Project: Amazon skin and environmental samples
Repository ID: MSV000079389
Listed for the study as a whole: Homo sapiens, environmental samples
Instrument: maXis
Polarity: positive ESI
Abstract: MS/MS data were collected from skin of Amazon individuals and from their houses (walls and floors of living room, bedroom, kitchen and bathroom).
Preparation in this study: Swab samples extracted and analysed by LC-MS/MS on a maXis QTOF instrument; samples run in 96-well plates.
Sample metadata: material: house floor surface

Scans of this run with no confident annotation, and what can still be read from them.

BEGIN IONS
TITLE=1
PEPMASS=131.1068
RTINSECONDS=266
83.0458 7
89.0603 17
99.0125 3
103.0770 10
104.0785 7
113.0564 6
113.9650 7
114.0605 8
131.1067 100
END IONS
C7H15O2+; most likely C7H14O2 as [M+H]+. No structure assigned.

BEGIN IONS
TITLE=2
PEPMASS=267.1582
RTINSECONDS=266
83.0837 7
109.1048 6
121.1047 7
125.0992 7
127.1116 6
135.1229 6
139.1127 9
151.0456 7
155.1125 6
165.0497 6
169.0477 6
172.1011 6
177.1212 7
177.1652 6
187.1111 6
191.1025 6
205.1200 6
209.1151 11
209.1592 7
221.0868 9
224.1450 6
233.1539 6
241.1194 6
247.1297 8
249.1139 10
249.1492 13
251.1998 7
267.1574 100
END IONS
Tentative composition C15H23O4+. A better scan would help confirm this.

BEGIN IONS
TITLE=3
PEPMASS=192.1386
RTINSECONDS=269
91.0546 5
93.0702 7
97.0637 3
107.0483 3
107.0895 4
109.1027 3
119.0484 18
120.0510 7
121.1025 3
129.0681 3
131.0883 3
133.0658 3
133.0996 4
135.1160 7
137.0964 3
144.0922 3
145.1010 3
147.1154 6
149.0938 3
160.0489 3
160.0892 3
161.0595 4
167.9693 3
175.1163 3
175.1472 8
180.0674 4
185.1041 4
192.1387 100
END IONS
Composition C12H18NO+; not identified further.

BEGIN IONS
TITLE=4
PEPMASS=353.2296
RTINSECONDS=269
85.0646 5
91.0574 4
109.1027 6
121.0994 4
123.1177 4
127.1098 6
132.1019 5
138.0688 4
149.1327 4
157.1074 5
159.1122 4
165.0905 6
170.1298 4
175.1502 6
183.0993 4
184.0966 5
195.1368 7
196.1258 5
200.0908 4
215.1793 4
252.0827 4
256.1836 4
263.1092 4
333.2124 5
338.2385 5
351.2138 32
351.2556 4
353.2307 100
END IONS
Tentative composition C18H34NaO5+. This ion alone may not settle the call.

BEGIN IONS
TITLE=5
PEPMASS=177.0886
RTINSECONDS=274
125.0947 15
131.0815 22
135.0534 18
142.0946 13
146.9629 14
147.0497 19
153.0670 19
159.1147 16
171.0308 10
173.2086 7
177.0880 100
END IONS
Tentative composition C9H14NaO2+. A better scan would help confirm this.

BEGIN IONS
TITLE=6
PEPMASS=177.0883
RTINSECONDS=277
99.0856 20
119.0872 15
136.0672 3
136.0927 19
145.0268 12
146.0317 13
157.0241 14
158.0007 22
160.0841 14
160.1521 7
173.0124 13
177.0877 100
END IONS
Tentative composition C9H14NaO2+. A better scan would help confirm this.

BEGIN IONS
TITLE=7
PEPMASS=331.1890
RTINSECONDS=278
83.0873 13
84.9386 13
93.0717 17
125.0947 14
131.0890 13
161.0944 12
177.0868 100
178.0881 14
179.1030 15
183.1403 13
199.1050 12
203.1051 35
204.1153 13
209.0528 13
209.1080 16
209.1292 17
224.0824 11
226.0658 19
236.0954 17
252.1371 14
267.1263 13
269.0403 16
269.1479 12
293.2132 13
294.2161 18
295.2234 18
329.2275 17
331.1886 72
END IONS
Tentative composition C15H27N2O6+. This spectrum alone may not be enough to confirm it.

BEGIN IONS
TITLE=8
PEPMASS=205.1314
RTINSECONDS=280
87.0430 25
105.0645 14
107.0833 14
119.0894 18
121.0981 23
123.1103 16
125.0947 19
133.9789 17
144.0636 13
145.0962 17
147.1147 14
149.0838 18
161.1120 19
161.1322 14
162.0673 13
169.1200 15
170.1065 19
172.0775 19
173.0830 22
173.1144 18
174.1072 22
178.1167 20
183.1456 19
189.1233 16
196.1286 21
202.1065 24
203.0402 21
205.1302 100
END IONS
Tentative composition C10H18N2NaO+. This ion alone may not settle the call. Some main peaks are unassigned, so the spectrum may be mixed.

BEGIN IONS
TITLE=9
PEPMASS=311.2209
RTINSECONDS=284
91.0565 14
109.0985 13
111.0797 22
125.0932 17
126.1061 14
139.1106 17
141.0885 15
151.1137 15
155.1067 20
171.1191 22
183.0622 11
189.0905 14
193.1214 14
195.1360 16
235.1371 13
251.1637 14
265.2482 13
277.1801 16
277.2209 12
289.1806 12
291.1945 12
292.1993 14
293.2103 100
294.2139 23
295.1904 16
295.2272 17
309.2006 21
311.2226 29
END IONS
Composition C18H31O4+; not identified further. A better scan would help confirm this.

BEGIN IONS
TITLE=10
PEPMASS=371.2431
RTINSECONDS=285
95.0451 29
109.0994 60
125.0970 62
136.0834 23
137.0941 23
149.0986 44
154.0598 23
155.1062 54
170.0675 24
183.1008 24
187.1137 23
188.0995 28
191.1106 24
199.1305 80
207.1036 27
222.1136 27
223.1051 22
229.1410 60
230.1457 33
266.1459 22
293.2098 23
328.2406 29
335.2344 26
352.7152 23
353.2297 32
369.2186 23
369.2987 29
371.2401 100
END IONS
Tentative composition C20H35O6+. Some main peaks are unassigned, so the spectrum may be mixed.

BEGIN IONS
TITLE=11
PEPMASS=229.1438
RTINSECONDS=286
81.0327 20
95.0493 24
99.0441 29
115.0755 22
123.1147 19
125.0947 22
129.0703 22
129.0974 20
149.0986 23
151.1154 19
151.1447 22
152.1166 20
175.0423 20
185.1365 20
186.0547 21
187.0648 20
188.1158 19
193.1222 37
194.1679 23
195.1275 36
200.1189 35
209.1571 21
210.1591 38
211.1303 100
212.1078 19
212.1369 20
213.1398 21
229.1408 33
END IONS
Tentative composition C12H21O4+. Some main peaks are unassigned, so the spectrum may be mixed.

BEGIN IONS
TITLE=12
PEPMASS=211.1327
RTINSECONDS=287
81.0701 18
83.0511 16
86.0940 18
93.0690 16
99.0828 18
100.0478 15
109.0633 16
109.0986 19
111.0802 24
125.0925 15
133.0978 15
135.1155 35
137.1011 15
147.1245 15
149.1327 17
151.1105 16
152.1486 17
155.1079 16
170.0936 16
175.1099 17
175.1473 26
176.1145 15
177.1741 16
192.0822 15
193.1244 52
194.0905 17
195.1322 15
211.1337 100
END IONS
Composition C12H19O3+; not identified further. A better scan would help confirm this. Some main peaks are unassigned, so the spectrum may be mixed.

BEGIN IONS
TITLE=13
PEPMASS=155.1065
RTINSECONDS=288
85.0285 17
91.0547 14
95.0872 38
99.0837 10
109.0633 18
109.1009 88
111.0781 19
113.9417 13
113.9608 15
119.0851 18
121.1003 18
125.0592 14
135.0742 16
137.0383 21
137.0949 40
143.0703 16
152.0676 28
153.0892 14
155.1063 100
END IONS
Composition C9H15O2+; not identified further.

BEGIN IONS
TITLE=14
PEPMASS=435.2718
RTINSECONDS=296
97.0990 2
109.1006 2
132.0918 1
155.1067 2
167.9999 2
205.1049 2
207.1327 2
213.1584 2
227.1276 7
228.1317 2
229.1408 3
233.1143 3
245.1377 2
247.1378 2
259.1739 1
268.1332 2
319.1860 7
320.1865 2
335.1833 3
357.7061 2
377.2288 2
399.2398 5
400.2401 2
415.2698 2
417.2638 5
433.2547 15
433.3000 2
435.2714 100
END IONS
Tentative composition C23H40NaO6+. This spectrum alone may not be enough to confirm it.

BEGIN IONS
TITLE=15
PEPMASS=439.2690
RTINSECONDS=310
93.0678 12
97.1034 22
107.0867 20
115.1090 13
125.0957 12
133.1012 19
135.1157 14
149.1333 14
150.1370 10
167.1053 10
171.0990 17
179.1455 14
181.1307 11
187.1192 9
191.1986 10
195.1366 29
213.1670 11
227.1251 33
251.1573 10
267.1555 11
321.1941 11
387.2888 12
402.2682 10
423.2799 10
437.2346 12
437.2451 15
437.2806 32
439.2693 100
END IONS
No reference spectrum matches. No confident formula. Low-mass fragments fit 149.1333 C11H17+, 133.1012 C10H13+.

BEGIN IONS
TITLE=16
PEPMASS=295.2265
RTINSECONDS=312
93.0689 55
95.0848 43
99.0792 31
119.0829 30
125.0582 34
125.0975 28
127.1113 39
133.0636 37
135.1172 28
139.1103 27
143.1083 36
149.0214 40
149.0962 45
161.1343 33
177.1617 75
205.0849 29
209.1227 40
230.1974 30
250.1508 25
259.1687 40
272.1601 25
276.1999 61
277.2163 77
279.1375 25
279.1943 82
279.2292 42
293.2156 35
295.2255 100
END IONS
Composition C18H31O3+; not identified further.

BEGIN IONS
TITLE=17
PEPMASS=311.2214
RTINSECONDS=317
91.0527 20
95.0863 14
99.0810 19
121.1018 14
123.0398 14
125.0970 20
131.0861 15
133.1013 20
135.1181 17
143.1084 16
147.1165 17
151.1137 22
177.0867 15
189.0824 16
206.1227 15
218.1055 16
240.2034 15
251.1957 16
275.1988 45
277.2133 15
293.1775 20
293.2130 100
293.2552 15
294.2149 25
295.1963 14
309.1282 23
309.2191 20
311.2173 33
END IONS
Composition C18H31O4+; not identified further.

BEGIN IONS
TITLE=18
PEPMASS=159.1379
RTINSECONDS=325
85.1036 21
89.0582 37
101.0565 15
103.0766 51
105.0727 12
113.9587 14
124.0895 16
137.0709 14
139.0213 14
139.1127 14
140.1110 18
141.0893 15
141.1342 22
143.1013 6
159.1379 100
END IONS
Composition C9H19O2+; not identified further. A better scan would help confirm this.

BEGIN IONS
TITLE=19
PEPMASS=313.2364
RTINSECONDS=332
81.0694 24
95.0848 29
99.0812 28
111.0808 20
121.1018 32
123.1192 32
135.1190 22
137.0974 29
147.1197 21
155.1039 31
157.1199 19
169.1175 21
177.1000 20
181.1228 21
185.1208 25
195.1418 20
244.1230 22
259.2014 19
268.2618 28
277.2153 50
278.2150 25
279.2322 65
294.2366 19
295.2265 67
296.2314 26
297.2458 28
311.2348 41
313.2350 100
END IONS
Tentative composition C18H33O4+. Some main peaks are unassigned, so the spectrum may be mixed.
